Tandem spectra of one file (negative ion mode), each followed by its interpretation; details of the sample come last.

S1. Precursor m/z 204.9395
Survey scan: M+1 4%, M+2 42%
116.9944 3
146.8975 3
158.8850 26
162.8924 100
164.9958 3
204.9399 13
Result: Reads as inorganic or metal-containing ion. Confidence 0.80. Observed at 13.1 min. Energy setting: 40.

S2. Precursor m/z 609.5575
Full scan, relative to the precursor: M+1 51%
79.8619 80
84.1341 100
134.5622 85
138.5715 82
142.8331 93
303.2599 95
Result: Composition C37H73N2O4-; not identified further. This scan alone may not settle the call. Some main peaks are unassigned, so the spectrum may be mixed. Observed at 13.2 min. Energy setting: 40.

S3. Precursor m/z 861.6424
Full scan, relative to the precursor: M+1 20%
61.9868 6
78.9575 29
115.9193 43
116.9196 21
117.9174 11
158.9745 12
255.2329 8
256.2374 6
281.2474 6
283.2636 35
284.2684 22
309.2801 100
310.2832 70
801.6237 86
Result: Probably PC 38:1, C46H90NO8P, as [M+HCOO]-. What was isolated is the M+1 isotope of that ion. Confidence 0.89. Observed at 13.2 min. Energy setting: 40.

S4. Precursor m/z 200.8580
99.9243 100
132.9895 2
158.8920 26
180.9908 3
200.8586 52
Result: Reads as inorganic or metal-containing ion. Confidence 0.80. Observed at 13.3 min. Energy setting: 40.

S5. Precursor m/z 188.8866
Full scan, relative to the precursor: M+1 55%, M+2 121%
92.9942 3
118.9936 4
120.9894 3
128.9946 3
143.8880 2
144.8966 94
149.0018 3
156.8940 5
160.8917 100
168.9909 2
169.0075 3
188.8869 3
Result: Reads as inorganic or metal-containing ion. Confidence 0.80. Observed at 13.4 min. Energy setting: 40.

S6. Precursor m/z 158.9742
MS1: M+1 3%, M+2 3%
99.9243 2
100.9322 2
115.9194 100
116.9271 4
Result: Reads as inorganic or metal-containing ion. Confidence 0.80. Observed at 13.5 min. Energy setting: 40.

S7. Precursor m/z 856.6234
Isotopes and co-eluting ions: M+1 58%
78.9574 33
126.8388 11
266.7828 13
283.2433 38 C21H31-
327.2338 100
369.1636 11 C29H21-
546.3939 17
833.0790 13
856.6185 35 precursor
Result: A weak lead: PE O-46:8, C51H88NO7P, [M-H]-. Confidence 0.58. Observed at 13.6 min. Energy setting: 40.

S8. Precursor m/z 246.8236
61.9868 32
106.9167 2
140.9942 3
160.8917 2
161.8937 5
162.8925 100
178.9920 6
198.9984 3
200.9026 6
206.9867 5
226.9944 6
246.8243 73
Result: Reads as inorganic or metal-containing ion. Confidence 0.80. Observed at 13.6 min. Energy setting: 40.

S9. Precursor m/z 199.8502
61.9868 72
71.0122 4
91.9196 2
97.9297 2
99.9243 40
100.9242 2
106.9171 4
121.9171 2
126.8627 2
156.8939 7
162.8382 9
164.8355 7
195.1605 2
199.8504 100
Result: Reads as inorganic or metal-containing ion. Confidence 0.80. Observed at 13.7 min. Energy setting: 40.

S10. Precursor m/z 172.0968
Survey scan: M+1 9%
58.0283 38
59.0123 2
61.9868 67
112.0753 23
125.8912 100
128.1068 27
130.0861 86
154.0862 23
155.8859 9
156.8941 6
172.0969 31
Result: Ion formula probably C8H14NO3-. Some main peaks are unassigned, so the spectrum may be mixed. Observed at 13.7 min. Energy setting: 40.

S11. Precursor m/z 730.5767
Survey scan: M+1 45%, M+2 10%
61.9868 7
78.9574 17
100.9967 2
140.0103 6
255.2332 100 C16H31O2-
277.0079 2
283.2644 70 C18H35O2-
291.1308 2
311.2956 5 C20H39O2-
336.3768 3
454.1327 2
492.3430 3
613.5867 3
730.5768 30 precursor
Result: C41H81NO7P-; most likely C41H82NO7P as [M-H]-. No structure assigned. Likely class: Glycerophospholipids. Confidence 0.94. Observed at 13.7 min. Energy setting: 40.

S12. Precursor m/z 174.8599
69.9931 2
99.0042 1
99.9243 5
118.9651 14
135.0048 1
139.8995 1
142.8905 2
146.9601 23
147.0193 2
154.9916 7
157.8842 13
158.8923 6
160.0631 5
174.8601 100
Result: Reads as inorganic or metal-containing ion. Confidence 0.80. Observed at 13.8 min. Energy setting: 40.

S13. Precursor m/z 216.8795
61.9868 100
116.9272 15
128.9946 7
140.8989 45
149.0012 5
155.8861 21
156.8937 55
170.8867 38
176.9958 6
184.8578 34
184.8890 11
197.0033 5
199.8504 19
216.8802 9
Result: Reads as inorganic or metal-containing ion. Confidence 0.80. Observed at 13.8 min. Energy setting: 40.

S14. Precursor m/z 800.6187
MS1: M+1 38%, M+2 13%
78.9575 56
109.9740 10
151.0744 8
227.2234 9
281.2484 100 C18H33O2-
339.3279 40
500.0833 9
800.6264 15
Result: C45H87NO8P-; most likely C45H88NO8P as [M-H]-. No structure assigned. This scan alone may not settle the call. Confidence 0.93. Observed at 14.0 min. Energy setting: 40.

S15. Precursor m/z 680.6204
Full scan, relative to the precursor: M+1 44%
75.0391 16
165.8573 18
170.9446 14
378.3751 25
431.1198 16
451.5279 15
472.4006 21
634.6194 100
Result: Composition C42H82NO5-; not identified further. Observed at 14.2 min. Energy setting: 40.

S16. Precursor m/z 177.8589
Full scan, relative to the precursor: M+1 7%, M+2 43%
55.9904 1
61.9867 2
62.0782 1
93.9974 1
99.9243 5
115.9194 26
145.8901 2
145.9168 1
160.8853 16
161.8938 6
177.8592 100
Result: Reads as inorganic or metal-containing ion. Confidence 0.80. Observed at 14.2 min. Energy setting: 40.

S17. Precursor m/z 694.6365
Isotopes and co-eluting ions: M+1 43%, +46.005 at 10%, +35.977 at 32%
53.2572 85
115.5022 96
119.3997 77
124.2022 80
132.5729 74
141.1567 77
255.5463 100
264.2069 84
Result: Ion formula probably C43H84NO5-. This scan alone may not settle the call. Some main peaks are unassigned, so the spectrum may be mixed. Observed at 14.2 min. Energy setting: 40.

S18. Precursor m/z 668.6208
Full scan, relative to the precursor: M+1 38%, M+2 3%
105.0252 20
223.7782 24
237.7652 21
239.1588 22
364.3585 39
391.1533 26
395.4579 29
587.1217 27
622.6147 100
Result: Composition C41H82NO5-; not identified further. Observed at 14.2 min. Energy setting: 40.

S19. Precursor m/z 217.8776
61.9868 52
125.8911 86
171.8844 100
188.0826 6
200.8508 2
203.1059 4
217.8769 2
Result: Reads as inorganic or metal-containing ion. Confidence 0.80. Observed at 14.2 min. Energy setting: 40.

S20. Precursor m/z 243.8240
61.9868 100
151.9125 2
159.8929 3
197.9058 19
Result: Reads as inorganic or metal-containing ion. Confidence 0.80. The spectrum may be mixed. Observed at 14.3 min. Energy setting: 40.

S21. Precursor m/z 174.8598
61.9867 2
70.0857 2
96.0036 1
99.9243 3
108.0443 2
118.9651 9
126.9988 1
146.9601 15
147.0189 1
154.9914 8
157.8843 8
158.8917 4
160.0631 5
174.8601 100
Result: Reads as inorganic or metal-containing ion. Confidence 0.80. Observed at 14.3 min. Energy setting: 40.

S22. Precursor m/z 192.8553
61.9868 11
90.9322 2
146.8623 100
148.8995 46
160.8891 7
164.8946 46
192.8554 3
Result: Reads as inorganic or metal-containing ion. Confidence 0.80. The spectrum may be mixed. Observed at 14.3 min. Energy setting: 40.

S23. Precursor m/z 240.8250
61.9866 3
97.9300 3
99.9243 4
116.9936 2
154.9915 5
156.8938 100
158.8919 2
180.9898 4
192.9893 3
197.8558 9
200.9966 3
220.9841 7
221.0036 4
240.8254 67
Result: Reads as inorganic or metal-containing ion. Confidence 0.80. Observed at 14.4 min. Energy setting: 40.

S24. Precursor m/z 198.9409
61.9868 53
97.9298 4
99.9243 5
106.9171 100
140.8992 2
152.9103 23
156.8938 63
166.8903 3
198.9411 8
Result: Reads as inorganic or metal-containing ion. Confidence 0.80. The spectrum may be mixed. Observed at 14.4 min. Energy setting: 40.

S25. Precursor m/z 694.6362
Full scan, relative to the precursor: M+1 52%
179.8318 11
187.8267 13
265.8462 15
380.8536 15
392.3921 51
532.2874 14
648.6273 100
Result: Composition C43H84NO5-; not identified further. Observed at 14.5 min. Energy setting: 40.

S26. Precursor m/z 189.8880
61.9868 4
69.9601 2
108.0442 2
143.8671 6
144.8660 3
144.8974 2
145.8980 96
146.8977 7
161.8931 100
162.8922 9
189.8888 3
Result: Reads as inorganic or metal-containing ion. Confidence 0.80. Observed at 14.5 min. Energy setting: 40.

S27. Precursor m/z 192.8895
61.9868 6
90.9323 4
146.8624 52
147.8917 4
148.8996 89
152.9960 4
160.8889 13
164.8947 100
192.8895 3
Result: Reads as inorganic or metal-containing ion. Confidence 0.80. The spectrum may be mixed. Observed at 14.6 min. Energy setting: 40.

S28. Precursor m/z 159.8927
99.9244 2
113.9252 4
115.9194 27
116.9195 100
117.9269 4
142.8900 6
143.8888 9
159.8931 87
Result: Reads as inorganic or metal-containing ion. Confidence 0.80. Observed at 14.7 min. Energy setting: 40.

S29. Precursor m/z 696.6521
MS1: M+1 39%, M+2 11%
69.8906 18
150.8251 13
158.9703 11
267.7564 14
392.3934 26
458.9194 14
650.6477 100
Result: Composition C43H86NO5-; not identified further. Observed at 14.7 min. Energy setting: 40.

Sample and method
Sample origin: Mus musculus
Instrument: Thermo Q Exactive Plus Orbitrap
Preparation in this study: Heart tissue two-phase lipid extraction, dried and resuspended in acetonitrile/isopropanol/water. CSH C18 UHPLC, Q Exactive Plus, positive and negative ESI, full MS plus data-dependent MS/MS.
Treatment: transverse aortic constriction
Material: heart
Method: negative ion mode, reversed phase C18
Genotype: Fgf21 floxed control (wild type)
Time: 8 weeks post-surgery
Study: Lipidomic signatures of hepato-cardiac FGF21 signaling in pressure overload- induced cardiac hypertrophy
